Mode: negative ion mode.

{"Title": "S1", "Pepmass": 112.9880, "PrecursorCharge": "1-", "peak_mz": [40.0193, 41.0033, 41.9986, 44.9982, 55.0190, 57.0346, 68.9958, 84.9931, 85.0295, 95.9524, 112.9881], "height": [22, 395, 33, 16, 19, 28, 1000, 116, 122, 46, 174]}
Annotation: Ion C4HO4-, likely [M-H]- of C4H2O4; structure open. The spectrum may be mixed. Retention time: 3.2 min. Collision energy 77.

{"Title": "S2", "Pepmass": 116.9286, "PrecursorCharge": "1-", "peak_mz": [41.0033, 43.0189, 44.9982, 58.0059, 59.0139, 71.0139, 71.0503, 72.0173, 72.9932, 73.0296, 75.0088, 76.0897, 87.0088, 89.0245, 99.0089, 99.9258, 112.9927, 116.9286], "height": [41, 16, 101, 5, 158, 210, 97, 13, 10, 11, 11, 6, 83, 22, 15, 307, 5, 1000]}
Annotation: No annotation. The spectrum may be mixed. Retention time: 3.2 min. Collision energy 77.

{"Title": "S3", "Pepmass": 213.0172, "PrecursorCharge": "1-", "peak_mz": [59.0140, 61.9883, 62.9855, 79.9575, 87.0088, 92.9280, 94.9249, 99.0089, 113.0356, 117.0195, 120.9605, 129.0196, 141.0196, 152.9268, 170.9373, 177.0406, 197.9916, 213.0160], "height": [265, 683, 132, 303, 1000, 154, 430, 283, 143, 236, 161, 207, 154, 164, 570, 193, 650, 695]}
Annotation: Tentative composition C6H10ClO6-. Retention time: 3.2 min. Collision energy 77.

{"Title": "S4", "Pepmass": 163.0612, "PrecursorCharge": "1-", "peak_mz": [44.9982, 55.0190, 57.0347, 59.0139, 61.9884, 68.0253, 71.0139, 73.0295, 85.0295, 89.0244, 101.0244, 113.0244, 118.9926, 119.0251, 119.0504, 131.0351, 134.0234, 163.0612], "height": [87, 59, 113, 286, 926, 78, 188, 48, 482, 60, 494, 87, 278, 64, 55, 76, 58, 1000], "label": ["CHO2-", "C3H3O-", "C3H5O-", "C2H3O2-", "", "", "C3H3O2- (loss of C3H8O3)", "C3H5O2- (loss of C3H6O3)", "C4H5O2- (loss of C2H6O3)", "C3H5O3- (loss of C3H6O2)", "C4H5O3- (loss of C2H6O2)", "C5H5O3- (loss of CH6O2)", "", "", "", "C5H7O4- (loss of CH4O)", "", "precursor"]}
Annotation: Composition C6H11O5-; not identified further. Likely class: Organooxygen compounds. Retention time: 3.2 min. Collision energy 77.

{"Title": "S5", "Pepmass": 124.9915, "peak_mz": [61.9884, 79.9574, 81.9530, 94.9809, 106.9809, 122.9758, 124.9915], "height": [27, 471, 6, 184, 46, 7, 1000], "label": ["", "", "", "CH3O3S- (loss of CH2O)", "C2H3O3S- (loss of H2O)", "", "precursor"]}
Annotation: [M-H]- of C2H6O4S, probably Isethionic acid, O=S(=O)(O)CCO. Likely class: Organic sulfonic acids and derivatives. Retention time: 3.2 min. Collision energy 77.
Chance of each structure for C2H6O4S [M-H]-: Isethionic acid, O=S(=O)(O)CCO (0.89); something else (0.11)

{"Title": "S6", "Pepmass": 155.0018, "PrecursorCharge": "1-", "peak_mz": [59.0139, 61.0639, 61.9883, 76.9702, 92.8940, 94.9250, 94.9809, 96.9222, 96.9604, 110.9440, 112.9233, 136.1770], "height": [1000, 11, 68, 50, 12, 95, 11, 63, 29, 14, 43, 12], "label": ["C2H3O2- (loss of CH4O3S)", "", "", "CHO2S- (loss of C2H6O3)", "", "", "", "", "", "", "", ""]}
Annotation: Tentative composition C3H7O5S-. This spectrum alone may not be enough to confirm it. Retention time: 3.2 min. Collision energy 77.
Chance of each structure for C3H8O5S [M-H]-: LLQ, O=S(=O)(O)CC(O)CO (0.45); 2,2-dihydroxypropane-1-sulfonic acid, CC(O)(O)CS(=O)(=O)O (0.03); something else (0.52)

{"Title": "S7", "Pepmass": 343.0885, "PrecursorCharge": "1-", "peak_mz": [59.0139, 61.9884, 74.9900, 83.0251, 92.9280, 94.9252, 98.0247, 102.9300, 120.1423, 137.0725, 146.1372, 152.8839, 164.2151, 189.1037, 202.2479, 229.1348, 233.0937, 307.1130], "height": [63, 512, 46, 58, 264, 190, 293, 44, 37, 81, 40, 77, 38, 53, 38, 1000, 238, 283], "label": ["C2H3O2-", "", "", "C3H3N2O-", "", "", "C4H4NO2-", "", "", "C7H9N2O-", "", "", "", "C11H13N2O-", "", "C14H17N2O-", "C12H13N2O3-", "C15H19N2O3S- (loss of HCl)"]}
Annotation: Tentative composition C15H20ClN2O3S-. This ion alone may not settle the call. Retention time: 3.2 min. Collision energy 77.

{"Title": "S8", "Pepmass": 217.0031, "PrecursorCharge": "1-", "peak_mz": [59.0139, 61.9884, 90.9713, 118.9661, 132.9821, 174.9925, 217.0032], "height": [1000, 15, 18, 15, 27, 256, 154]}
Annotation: Mass differences fit C2H2O to 174.9925. Fragments with one fitting formula: 59.0139 C2H3O2-. Tentative formulas, best first: C4H11O6P2- 0.10. Retention time: 3.2 min. Collision energy 77.

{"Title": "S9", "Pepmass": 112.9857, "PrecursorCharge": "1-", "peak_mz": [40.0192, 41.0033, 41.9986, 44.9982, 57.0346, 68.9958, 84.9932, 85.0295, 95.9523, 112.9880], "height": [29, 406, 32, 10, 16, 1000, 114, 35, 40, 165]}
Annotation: Mass differences fit CO2 to 68.9958. Fragments with one fitting formula: 41.0033 C2HO-. The spectrum may be mixed. Retention time: 3.3 min. Collision energy 77.

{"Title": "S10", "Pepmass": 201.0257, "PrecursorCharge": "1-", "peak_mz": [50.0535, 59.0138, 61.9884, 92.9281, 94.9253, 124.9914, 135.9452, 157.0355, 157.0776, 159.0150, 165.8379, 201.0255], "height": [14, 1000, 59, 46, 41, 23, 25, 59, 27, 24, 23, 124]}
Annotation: Tentative formulas, best first: C5H13O4S2- 0.11. The spectrum may be mixed. Retention time: 3.3 min. Collision energy 77.

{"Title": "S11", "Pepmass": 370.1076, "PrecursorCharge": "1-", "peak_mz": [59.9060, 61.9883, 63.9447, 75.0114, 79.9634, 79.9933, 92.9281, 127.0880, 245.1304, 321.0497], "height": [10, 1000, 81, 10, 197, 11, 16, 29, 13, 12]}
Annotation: Tentative composition C15H20N3O6S-. A better scan would help confirm this. Retention time: 3.3 min. Collision energy 77.

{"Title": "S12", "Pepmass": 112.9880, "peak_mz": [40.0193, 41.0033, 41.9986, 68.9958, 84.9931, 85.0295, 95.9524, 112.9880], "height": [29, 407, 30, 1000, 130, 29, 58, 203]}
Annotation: Fragments with one fitting formula: 41.0033 C2HO-. The spectrum may be mixed. Retention time: 3.3 min. Collision energy 77.

{"Title": "S13", "Pepmass": 343.0885, "PrecursorCharge": "1-", "peak_mz": [59.8919, 61.9884, 70.9462, 72.9433, 87.9728, 92.9283, 98.0248, 111.0203, 115.0515, 116.0040, 118.0013, 134.0610, 137.0724, 229.1347, 231.0682, 233.0932, 307.1125, 310.1035], "height": [29, 72, 108, 72, 39, 65, 302, 219, 43, 72, 54, 55, 64, 1000, 48, 268, 255, 28], "label": ["", "", "", "", "", "", "C4H4NO2-", "C4H3N2O2-", "C4H7N2O2-", "", "", "C8H8NO- (*NC(=O)Cc1ccccc1)", "C7H9N2O-", "C14H17N2O-", "", "C12H13N2O3-", "C15H19N2O3S- (loss of HCl)", ""]}
Annotation: [M+Cl]- of C15H20N2O3S, probably benzylpenilloic acid, CC1(C)SC(CNC(=O)Cc2ccccc2)NC1C(=O)O. This ion alone may not settle the call. Retention time: 3.3 min. Collision energy 77.

{"Title": "S14", "Pepmass": 124.9915, "peak_mz": [61.9885, 79.9574, 81.9532, 94.9809, 96.9767, 106.9809, 122.9761, 124.9915], "height": [18, 491, 7, 192, 6, 41, 8, 1000], "label": ["", "", "", "CH3O3S- (loss of CH2O)", "", "C2H3O3S- (loss of H2O)", "", "precursor"]}
Annotation: [M-H]- of C2H6O4S, probably Isethionic acid, O=S(=O)(O)CCO. Likely class: Organic sulfonic acids and derivatives. Retention time: 3.3 min. Collision energy 77.
Chance of each structure for C2H6O4S [M-H]-: Isethionic acid, O=S(=O)(O)CCO (0.89); something else (0.11)

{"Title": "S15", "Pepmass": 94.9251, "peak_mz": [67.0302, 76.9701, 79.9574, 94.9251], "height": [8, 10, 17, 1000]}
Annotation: Reads as inorganic or metal-containing ion. A better scan would help confirm this. Retention time: 3.3 min. Collision energy 77.

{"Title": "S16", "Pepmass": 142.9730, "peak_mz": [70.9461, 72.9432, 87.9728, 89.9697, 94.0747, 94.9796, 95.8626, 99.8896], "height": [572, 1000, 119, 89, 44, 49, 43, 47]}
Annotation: Reads as inorganic or metal-containing ion. Retention time: 3.3 min. Collision energy 77.

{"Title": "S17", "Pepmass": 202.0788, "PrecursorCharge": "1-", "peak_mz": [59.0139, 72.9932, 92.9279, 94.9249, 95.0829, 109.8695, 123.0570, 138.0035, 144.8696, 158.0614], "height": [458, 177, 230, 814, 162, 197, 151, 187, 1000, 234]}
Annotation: No annotation. Retention time: 3.3 min. Collision energy 77.

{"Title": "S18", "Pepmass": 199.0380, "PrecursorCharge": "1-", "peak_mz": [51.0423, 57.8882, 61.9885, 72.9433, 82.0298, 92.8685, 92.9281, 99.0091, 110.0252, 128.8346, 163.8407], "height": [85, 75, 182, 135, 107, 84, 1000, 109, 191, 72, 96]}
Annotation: Reads as inorganic or metal-containing ion. Retention time: 3.3 min. Collision energy 77.

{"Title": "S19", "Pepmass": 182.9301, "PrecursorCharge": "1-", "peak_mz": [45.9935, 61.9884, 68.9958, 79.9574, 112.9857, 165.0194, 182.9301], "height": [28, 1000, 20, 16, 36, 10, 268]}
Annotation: Reads as inorganic or metal-containing ion. Retention time: 3.3 min. Collision energy 77.

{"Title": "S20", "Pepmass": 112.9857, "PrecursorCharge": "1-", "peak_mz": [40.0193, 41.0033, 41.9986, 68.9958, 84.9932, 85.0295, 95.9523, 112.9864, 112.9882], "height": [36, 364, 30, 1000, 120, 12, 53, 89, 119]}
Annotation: Mass differences fit CO2 to 68.9958. Fragments with one fitting formula: 41.0033 C2HO-. Retention time: 3.3 min. Collision energy 77.

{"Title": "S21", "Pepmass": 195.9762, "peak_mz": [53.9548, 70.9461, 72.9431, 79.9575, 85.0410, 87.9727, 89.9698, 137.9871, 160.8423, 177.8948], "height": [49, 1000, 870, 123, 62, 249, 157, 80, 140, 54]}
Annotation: Reads as inorganic or metal-containing ion. Retention time: 3.3 min. Collision energy 77.

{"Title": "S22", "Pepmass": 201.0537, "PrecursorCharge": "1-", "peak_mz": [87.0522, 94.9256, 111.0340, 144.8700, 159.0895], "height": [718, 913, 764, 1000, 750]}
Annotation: Composition C6H14ClO5-; not identified further. This ion alone may not settle the call. Some main peaks are unassigned, so the spectrum may be mixed. Retention time: 3.3 min. Collision energy 77.

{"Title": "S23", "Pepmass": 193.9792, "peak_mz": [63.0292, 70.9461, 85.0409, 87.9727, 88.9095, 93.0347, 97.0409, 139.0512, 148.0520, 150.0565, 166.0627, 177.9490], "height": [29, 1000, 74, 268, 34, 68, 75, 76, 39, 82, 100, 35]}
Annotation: Not annotated. Retention time: 3.4 min. Collision energy 77.

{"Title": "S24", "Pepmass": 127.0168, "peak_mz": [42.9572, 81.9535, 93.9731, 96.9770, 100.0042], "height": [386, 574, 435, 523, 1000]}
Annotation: Reads as inorganic or metal-containing ion. Retention time: 3.4 min. Collision energy 77.

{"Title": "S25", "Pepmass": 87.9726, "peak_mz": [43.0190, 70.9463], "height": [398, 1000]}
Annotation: Reads as inorganic or metal-containing ion. A better scan would help confirm this. Retention time: 3.4 min. Collision energy 77.

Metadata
Species: Mus musculus
Mass spectrometer: Thermo orbitrap exploris 240
Sample: genotype: MBC knockout; material: differentiated brown adipocytes; time: 24 h; treatment: 13C-labelled BCAA (Leu, Ile, Val) tracer; chromatography: HILIC; ACQUITY UPLC BEH Amide (100 × 2.1mm, 1.7um); Cell
Study: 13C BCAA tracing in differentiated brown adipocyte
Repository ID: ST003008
